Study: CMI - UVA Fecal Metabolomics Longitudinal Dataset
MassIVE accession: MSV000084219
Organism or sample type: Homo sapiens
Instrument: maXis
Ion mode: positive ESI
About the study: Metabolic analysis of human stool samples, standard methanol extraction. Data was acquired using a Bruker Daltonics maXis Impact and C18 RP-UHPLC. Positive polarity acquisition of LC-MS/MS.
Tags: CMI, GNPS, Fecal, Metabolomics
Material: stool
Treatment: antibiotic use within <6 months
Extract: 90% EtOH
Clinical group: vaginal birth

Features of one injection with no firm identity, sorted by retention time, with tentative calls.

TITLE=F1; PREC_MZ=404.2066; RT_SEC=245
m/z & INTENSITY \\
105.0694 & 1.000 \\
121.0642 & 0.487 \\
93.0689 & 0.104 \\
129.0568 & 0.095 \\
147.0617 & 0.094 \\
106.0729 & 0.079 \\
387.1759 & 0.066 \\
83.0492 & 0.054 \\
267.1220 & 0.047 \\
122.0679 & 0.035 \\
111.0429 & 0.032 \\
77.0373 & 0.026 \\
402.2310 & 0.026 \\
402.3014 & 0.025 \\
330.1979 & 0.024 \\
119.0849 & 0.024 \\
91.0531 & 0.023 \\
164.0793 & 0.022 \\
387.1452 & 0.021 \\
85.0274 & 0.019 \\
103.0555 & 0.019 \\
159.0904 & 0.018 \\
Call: Ion formula probably C22H30NO6+. This scan alone may not settle the call. Confidence 0.81.

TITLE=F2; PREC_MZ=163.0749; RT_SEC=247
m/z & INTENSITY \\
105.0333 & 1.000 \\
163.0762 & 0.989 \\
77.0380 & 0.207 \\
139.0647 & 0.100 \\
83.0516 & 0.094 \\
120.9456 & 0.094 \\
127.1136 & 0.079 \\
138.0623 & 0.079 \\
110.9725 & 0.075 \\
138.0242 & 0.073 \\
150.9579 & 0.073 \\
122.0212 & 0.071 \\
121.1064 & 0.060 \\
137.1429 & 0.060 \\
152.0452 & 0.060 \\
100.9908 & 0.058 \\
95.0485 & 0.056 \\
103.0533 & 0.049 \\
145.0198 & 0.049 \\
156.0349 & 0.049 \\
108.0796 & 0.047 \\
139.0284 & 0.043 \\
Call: Likely formula C10H10O2 ([M+H]+, ion C10H11O2+). This scan alone may not settle the call. Confidence 0.86.
Structure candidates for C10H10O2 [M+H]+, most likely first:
Benzoylacetone, CC(=O)CC(=O)c1ccccc1: 23%
Allyl benzoate, C=CCOC(=O)c1ccccc1: 13%
cyclopropyl benzoate, O=C(OC1CC1)c1ccccc1: 8%
3-hydroxy-1-phenylbut-3-en-1-one, C=C(O)CC(=O)c1ccccc1: 6%
4-hydroxy-1-phenylbut-3-en-1-one, O=C(CC=CO)c1ccccc1: 3%
other: 47%

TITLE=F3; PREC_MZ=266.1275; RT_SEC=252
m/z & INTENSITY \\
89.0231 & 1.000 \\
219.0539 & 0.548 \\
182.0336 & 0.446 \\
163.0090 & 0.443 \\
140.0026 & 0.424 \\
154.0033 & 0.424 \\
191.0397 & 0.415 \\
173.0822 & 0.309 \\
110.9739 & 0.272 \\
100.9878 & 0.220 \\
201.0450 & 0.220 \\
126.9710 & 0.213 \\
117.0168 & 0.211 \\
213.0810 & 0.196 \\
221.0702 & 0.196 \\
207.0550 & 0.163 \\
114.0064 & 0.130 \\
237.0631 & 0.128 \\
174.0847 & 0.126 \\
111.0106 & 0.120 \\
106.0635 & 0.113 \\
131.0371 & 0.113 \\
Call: Losses from the precursor: C2H7N to 221.0702. Fragments with one fitting formula: 89.0231 C3H5O3+. No confident formula. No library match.

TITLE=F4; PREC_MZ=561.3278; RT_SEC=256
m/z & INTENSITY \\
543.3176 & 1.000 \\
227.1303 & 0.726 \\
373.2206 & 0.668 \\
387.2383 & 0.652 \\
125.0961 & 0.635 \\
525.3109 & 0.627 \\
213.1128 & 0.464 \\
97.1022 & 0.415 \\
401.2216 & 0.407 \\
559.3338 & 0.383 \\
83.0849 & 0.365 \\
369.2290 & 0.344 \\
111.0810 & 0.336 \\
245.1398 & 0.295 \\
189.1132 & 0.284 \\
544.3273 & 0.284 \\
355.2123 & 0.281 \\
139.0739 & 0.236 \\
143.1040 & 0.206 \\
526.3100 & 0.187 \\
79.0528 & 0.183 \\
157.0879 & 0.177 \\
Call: The ion is C28H49O11+. This scan alone may not settle the call.

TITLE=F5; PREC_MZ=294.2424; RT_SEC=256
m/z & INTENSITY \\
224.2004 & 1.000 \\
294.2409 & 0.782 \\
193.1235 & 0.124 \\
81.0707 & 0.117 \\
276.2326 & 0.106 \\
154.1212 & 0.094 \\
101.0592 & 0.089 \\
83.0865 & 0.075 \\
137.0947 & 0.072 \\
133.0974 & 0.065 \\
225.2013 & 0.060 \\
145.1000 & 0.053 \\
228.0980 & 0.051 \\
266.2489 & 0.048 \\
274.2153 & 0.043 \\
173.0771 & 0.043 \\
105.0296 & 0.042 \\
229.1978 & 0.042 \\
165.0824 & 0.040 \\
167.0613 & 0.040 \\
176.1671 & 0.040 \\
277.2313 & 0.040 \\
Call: Ion formula probably C18H32NO2+. Confidence 0.85.

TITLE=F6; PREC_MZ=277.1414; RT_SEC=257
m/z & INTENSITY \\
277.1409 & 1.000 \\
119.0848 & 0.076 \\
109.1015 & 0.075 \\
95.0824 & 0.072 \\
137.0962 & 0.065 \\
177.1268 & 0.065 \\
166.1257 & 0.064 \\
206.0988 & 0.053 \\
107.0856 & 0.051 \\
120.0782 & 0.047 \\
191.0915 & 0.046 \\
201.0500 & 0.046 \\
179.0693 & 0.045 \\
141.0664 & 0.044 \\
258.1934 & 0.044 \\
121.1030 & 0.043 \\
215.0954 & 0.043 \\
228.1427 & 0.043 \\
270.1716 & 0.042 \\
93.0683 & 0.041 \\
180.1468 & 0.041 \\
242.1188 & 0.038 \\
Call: The ion is C14H22NaO4+. Another ion of the same compound would help confirm this.

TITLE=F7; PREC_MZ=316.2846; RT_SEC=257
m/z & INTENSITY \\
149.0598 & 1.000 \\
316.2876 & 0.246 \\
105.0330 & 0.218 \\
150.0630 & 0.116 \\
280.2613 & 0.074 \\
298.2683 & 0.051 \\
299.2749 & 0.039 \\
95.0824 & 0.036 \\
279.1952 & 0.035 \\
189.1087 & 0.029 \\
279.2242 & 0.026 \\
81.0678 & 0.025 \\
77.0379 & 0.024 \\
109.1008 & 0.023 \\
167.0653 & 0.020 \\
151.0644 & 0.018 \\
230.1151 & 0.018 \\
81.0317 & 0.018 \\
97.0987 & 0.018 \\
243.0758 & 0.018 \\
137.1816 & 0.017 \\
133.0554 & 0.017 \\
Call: The ion is C18H38NO3+. This scan alone may not settle the call.

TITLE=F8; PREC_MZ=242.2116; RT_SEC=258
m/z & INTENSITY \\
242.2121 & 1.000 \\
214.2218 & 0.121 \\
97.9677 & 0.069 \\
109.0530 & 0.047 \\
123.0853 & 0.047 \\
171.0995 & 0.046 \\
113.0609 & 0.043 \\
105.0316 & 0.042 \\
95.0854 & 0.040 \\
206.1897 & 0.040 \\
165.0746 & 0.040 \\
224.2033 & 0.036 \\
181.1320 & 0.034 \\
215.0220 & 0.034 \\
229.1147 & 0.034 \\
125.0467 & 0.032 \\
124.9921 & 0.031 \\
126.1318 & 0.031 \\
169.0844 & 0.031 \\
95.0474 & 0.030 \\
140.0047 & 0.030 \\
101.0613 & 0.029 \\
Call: Losses from the precursor: 2 H2O to 206.1897. Ion formula probably C14H28NO2+.

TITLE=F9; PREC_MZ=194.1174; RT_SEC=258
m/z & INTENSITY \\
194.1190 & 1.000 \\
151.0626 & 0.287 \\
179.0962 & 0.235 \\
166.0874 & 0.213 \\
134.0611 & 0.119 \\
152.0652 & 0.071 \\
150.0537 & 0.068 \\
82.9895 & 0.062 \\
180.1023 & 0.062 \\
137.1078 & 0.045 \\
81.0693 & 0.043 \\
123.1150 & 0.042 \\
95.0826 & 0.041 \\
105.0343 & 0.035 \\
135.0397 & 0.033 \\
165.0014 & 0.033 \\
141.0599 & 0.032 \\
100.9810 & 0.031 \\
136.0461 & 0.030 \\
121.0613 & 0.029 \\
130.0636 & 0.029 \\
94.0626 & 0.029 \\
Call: Fragments with one fitting formula: 81.0693 C6H9+. No confident formula. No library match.

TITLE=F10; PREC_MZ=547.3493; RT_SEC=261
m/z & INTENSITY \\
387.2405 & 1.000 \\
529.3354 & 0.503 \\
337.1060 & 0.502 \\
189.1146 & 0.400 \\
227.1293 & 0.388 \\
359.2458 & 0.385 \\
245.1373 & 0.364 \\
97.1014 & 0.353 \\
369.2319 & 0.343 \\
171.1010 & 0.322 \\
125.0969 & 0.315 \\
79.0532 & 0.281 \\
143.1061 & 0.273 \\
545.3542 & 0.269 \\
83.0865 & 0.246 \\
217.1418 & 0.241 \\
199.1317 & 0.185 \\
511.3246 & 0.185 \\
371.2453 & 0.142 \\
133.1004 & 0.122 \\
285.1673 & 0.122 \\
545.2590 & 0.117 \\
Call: Ion formula probably C28H51O10+. This scan alone may not settle the call.

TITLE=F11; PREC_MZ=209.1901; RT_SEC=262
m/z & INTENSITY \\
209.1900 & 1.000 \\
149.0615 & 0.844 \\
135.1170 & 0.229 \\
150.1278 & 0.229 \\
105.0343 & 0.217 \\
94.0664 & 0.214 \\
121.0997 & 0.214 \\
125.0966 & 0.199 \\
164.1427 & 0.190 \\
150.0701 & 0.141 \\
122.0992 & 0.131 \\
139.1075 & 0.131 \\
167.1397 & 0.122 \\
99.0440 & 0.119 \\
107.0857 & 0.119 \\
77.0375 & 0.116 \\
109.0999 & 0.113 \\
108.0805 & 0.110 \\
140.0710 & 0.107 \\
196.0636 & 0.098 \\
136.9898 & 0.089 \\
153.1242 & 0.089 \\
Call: The ion is C14H25O+. This scan alone may not settle the call. Much of the strong signal is not assigned to this ion.

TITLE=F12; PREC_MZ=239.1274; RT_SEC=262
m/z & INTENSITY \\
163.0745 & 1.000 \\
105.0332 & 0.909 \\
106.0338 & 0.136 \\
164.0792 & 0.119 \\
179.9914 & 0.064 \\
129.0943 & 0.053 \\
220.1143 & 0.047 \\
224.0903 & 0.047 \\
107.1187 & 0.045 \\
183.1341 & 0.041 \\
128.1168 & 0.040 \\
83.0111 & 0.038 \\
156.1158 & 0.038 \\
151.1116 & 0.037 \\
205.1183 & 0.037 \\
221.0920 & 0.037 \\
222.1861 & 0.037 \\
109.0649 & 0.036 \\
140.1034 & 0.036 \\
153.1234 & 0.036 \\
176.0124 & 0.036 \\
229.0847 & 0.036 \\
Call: Likely formula C13H18O4 ([M+H]+, ion C13H19O4+). This scan alone may not settle the call. Confidence 0.91.
Structure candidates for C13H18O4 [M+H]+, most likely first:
1-(2-hydroxypropoxy)propan-2-yl benzoate, CC(O)COCC(C)OC(=O)c1ccccc1: 30%
3-(3-hydroxypropoxy)propyl benzoate, O=C(OCCCOCCCO)c1ccccc1: 11%
2-(2-hydroxypropoxy)propyl benzoate, CC(O)COC(C)COC(=O)c1ccccc1: 5%
1-(1-hydroxypropan-2-yloxy)propan-2-yl benzoate, CC(CO)OCC(C)OC(=O)c1ccccc1: 5%
2-(1-hydroxypropan-2-yloxy)propyl benzoate, CC(CO)OC(C)COC(=O)c1ccccc1: 3%
other: 46%

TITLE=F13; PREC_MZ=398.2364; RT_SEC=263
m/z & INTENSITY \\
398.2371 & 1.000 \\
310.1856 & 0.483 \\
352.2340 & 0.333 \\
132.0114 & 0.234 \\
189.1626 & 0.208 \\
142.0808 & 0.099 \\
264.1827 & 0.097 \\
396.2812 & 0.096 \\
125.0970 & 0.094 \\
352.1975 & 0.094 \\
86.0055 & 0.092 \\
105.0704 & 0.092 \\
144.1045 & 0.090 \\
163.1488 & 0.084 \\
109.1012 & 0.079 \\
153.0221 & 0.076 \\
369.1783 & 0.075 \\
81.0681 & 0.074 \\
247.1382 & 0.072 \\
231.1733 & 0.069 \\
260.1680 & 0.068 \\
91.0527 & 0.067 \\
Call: Fragments with one fitting formula: 109.1012 C8H13+. No confident formula. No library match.

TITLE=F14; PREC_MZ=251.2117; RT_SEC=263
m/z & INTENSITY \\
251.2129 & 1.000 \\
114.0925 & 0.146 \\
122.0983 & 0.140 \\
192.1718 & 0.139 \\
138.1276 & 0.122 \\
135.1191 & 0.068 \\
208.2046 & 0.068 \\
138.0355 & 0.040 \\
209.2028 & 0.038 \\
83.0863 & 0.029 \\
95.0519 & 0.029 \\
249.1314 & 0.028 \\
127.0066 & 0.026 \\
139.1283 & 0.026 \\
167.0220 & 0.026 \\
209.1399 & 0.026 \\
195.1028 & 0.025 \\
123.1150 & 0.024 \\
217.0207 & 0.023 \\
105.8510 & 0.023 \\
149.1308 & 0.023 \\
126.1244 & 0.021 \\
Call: Losses from the precursor: HNCO to 208.2046. Fragments with one fitting formula: 138.1276 C9H16N+. No confident formula. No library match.

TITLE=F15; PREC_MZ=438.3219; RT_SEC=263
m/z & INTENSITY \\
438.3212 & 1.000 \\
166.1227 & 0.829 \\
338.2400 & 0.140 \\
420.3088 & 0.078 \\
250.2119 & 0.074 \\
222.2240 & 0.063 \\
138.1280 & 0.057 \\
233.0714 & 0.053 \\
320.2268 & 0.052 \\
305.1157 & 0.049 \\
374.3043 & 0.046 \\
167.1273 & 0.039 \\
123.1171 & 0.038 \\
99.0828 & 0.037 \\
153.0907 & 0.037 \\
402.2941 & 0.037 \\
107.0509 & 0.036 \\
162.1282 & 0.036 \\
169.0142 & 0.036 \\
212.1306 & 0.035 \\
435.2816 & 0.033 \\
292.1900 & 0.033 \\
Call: Ion formula probably C25H44NO5+. This scan alone may not settle the call. Confidence 0.78.

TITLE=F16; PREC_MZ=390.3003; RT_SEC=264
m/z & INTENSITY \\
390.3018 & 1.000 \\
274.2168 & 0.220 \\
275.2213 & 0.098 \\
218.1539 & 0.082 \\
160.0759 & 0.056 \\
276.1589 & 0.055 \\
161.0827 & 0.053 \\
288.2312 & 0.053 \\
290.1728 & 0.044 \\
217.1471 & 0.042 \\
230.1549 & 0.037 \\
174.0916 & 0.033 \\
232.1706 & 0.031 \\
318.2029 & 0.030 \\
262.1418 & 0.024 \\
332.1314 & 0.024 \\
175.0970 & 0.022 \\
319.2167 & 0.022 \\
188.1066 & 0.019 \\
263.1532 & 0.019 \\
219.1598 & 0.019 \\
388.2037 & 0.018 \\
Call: Ion formula probably C24H40NO3+. Confidence 0.65.

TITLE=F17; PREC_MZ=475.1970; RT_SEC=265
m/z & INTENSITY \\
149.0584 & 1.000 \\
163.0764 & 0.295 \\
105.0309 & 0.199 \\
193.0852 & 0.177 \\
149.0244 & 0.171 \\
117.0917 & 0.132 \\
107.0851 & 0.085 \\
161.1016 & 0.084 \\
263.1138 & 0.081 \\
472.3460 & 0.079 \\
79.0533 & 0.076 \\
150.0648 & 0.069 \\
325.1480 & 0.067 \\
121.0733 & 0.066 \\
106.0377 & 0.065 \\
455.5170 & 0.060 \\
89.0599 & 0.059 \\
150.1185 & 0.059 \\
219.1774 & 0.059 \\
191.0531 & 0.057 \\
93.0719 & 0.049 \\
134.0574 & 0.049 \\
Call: Ion formula probably C25H31O9+. This scan alone may not settle the call.

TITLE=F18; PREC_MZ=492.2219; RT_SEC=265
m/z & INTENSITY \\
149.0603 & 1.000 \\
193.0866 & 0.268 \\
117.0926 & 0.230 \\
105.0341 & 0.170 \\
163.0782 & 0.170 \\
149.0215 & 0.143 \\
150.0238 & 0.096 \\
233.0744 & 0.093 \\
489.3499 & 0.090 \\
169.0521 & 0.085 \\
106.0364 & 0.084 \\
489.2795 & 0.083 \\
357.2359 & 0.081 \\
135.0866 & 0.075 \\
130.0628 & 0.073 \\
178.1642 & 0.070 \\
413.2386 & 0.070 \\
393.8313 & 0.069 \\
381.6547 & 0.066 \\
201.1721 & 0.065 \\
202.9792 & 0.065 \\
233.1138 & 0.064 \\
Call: Likely formula C25H30O9 ([M+NH4]+, ion C25H34NO9+). This scan alone may not settle the call. Confidence 0.73.

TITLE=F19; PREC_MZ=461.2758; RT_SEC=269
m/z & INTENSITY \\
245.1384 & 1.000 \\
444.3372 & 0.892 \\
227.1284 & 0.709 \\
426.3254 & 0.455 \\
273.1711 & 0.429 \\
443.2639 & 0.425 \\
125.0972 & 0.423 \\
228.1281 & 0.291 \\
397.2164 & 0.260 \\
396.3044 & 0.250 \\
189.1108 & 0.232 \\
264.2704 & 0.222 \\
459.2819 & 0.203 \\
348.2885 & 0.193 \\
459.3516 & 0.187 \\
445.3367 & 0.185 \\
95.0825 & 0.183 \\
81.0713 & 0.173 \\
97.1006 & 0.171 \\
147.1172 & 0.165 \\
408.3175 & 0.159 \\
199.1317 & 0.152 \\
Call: Losses from the precursor: H2O to 443.2639. Ion formula probably C23H41O9+. This scan alone may not settle the call.

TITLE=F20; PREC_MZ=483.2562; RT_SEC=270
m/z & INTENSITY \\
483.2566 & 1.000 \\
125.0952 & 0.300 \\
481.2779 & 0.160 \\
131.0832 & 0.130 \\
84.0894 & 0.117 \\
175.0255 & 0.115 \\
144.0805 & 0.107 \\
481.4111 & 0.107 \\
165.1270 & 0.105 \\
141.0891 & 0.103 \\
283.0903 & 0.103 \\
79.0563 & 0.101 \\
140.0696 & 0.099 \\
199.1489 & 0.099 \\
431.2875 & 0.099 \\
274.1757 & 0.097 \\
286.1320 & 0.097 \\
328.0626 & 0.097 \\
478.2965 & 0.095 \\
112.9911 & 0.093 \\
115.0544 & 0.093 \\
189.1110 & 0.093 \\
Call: The ion is C23H40NaO9+. Another ion of the same compound would help confirm this.

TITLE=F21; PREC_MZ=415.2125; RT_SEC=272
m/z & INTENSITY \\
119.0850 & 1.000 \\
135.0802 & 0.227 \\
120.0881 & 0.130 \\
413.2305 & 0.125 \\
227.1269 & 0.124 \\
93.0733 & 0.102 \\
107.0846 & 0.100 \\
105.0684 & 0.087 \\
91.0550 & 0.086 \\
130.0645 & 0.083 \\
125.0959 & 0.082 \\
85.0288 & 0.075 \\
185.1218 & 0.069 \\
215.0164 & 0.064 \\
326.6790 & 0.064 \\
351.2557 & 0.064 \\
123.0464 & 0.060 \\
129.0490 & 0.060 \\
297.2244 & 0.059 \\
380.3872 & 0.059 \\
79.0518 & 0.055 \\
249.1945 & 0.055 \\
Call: Ion formula probably C24H31O6+. Confidence 0.58.

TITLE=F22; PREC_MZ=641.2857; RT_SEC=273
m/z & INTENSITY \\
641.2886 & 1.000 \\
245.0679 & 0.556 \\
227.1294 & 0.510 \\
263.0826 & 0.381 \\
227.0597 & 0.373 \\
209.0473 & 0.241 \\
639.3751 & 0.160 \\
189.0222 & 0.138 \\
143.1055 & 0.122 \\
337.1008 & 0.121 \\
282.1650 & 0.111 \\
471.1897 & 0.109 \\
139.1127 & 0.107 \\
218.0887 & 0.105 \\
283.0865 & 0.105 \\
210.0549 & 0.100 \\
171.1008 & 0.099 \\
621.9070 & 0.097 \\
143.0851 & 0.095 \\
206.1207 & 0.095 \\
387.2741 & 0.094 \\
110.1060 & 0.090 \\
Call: Fragments with one fitting formula: 171.1008 C9H15O3+, 143.0851 C11H11+. No confident formula. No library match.
